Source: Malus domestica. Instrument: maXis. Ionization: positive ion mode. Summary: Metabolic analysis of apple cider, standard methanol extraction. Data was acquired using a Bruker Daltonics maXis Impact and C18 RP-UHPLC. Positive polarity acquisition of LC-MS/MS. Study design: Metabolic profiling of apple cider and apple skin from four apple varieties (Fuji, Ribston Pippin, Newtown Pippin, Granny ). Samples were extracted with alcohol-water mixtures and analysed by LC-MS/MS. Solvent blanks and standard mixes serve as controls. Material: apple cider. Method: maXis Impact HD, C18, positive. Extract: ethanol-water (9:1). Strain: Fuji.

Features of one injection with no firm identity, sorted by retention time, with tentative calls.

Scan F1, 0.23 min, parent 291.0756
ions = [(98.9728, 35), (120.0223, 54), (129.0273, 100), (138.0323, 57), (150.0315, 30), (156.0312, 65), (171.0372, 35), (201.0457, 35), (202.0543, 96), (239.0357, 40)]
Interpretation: Formula: undetermined. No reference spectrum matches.

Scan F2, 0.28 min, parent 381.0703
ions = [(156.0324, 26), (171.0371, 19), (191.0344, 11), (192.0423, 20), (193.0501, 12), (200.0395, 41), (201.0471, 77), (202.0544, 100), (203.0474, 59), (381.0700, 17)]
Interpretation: Candidate ion formulas, none certain: C17H14N2NaO7+ (93% of fragment height). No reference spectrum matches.

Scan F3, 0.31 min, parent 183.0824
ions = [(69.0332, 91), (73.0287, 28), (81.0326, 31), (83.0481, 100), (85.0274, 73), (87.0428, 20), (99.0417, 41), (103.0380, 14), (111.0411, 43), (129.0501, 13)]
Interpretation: Neutral losses: 3 H2O to 129.0501. Formula: undetermined. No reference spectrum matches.

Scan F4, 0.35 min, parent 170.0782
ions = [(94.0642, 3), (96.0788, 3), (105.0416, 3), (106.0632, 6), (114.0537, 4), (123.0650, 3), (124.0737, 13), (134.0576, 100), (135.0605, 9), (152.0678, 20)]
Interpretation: Neutral losses: H2O to 152.0678, 2 H2O to 134.0576. Candidate ion formulas, none certain: C6H13NNaO3+ (85% of fragment height). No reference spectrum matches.

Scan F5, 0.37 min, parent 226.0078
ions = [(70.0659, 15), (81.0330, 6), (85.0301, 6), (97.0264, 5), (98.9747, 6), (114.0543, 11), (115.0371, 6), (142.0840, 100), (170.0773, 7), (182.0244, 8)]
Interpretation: Formula: undetermined. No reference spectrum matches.

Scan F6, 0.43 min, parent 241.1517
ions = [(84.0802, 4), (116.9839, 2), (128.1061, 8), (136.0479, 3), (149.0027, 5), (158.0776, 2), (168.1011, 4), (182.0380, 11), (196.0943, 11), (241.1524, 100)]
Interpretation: Neutral losses: C2H7N to 196.0943. Small ions: 84.0802 C5H10N+. Formula: undetermined. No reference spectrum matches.

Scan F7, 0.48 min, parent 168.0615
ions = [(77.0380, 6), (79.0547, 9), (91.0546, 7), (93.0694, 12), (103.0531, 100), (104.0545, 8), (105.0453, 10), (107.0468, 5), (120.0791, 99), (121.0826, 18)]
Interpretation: Small ions: 93.0694 C7H9+, 91.0546 C7H7+. Formula: undetermined. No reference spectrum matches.

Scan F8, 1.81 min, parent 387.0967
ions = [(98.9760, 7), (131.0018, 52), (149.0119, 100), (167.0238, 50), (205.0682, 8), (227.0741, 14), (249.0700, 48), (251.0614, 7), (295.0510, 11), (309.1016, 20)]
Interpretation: Candidate ion formulas, none certain: C14H19N4O7S+ (100% of fragment height). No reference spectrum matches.

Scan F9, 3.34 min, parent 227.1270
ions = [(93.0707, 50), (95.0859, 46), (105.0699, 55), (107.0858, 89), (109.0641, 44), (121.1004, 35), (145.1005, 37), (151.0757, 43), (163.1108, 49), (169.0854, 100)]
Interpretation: Likely formula C12H18O4 ([M+H]+, ion C12H19O4+).
Fragment ions: 169.0854: C9H13O3+ (loss of C3H6O); 163.1108: C11H15O+ (loss of CH2O2 + H2O); 151.0757: C9H11O2+ (loss of C3H8O2); 145.1005: C11H13+ (loss of CH6O4); 121.1004: C9H13+ (loss of C3H6O4); 109.0641: C7H9O+ (loss of C5H10O3); 107.0858: C8H11+ (loss of C4H8O4); 105.0699: C8H9+ (loss of C4H10O4); 95.0859: C7H11+ (loss of C5H8O4); 93.0707: C7H9+ (loss of C5H10O4)
